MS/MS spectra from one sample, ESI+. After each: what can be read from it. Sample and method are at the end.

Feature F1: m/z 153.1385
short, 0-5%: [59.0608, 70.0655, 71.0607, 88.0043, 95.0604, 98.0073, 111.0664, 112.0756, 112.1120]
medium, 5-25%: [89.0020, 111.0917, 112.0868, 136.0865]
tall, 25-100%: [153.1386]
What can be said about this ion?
Ion formula probably C9H17N2+. This scan alone may not settle the call. Observed at 5.8 min.

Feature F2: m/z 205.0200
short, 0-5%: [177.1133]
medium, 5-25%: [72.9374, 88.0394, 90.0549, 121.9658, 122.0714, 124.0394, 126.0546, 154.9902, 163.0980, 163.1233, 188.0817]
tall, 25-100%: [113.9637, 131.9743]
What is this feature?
Probably not a sample metabolite as such: iron adduct ion, FeC4H13N4S+. Confidence 0.72. Observed at 5.8 min.

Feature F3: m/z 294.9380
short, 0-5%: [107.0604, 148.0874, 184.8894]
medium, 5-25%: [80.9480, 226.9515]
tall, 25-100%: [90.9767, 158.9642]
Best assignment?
Likely inorganic or metal-containing ion. Confidence 0.80. Observed at 5.8 min.

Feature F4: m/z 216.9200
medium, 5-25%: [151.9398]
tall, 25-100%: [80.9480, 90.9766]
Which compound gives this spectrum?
Likely inorganic or metal-containing ion. Confidence 0.80. Observed at 5.8 min.

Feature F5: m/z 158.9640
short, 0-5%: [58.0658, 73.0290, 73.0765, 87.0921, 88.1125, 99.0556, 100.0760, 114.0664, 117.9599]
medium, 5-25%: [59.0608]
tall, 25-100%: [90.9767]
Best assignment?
Likely inorganic or metal-containing ion. This scan alone may not settle the call. Confidence 0.78. Observed at 5.8 min.

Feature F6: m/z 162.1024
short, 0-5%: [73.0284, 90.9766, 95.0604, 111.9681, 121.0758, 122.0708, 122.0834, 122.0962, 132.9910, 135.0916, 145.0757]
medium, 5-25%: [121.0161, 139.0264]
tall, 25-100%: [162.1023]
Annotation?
Ion formula probably C9H12N3+. The call may need more than this one scan. Observed at 5.8 min.

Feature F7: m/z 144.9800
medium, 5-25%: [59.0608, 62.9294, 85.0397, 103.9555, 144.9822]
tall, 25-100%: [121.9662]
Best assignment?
Not annotated. Observed at 5.8 min.

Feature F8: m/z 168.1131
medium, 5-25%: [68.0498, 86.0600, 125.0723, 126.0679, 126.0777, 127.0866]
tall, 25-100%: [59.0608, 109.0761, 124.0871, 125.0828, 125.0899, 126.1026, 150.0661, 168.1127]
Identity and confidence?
Ion formula probably C8H14N3O+. Confidence 0.59. Observed at 5.8 min.
Annotated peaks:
- 59.0608 C2H7N2+
- 68.0498 C4H6N+
- 86.0600 C4H8NO+ (loss of C4H6N2)
- 109.0761 C6H9N2+ (loss of C2H5NO)
- 124.0871 C6H10N3+ (loss of C2H4O)
- 126.1026 C6H12N3+ (loss of C2H2O)
- 127.0866 C6H11N2O+ (loss of C2H3N)
- 168.1127 precursor

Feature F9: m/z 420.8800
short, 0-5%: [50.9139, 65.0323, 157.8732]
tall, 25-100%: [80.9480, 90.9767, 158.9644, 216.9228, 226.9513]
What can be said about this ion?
Likely inorganic or metal-containing ion. Confidence 0.80. Observed at 5.8 min.

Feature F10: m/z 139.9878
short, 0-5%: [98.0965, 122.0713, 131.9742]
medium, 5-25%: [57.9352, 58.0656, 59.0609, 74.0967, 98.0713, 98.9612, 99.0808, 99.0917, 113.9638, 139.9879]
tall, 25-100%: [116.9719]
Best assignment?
Probably not a sample metabolite as such: nickel adduct ion, NiC4H6N2+. Confidence 0.60. Observed at 5.8 min.

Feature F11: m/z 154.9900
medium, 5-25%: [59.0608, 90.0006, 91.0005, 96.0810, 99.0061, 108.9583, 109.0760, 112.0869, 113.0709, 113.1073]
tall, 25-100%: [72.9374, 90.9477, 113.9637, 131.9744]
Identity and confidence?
Likely inorganic or metal-containing ion. Confidence 0.80. Observed at 5.8 min.

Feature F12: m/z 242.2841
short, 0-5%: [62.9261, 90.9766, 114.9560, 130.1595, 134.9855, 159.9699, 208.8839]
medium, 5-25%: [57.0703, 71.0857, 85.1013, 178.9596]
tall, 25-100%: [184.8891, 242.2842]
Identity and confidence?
Ion formula C16H36N+; adduct and structure open. Likely class: Organonitrogen compounds. Confidence 1.00. Observed at 5.9 min.
Annotated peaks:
- 57.0703 C4H9+
- 71.0857 C5H11+
- 85.1013 C6H13+
- 130.1595 C8H20N+
- 242.2842 precursor

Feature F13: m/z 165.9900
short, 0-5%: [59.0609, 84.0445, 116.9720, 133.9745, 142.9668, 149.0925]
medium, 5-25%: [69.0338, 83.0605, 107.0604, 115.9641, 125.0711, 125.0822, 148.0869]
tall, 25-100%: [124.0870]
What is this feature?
No annotation. Observed at 5.9 min.

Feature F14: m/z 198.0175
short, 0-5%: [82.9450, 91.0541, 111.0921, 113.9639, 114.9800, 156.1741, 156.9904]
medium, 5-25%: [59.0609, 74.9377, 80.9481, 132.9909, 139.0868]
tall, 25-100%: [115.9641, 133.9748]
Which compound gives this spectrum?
Likely inorganic or metal-containing ion. Confidence 0.80. Observed at 5.9 min.

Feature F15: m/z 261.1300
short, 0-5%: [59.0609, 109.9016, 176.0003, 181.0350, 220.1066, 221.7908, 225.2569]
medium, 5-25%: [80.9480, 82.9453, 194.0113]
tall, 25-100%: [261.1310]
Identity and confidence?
Ion formula probably C10H22NaO6+. This ion alone may not settle the call. Observed at 5.9 min.

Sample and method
Mass spectrometer: Q Exactive
Study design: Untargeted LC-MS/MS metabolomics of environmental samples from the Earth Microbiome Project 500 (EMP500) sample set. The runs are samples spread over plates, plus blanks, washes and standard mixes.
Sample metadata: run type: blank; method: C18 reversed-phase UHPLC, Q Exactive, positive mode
Dataset: EMP 500 Metabolomics
MassIVE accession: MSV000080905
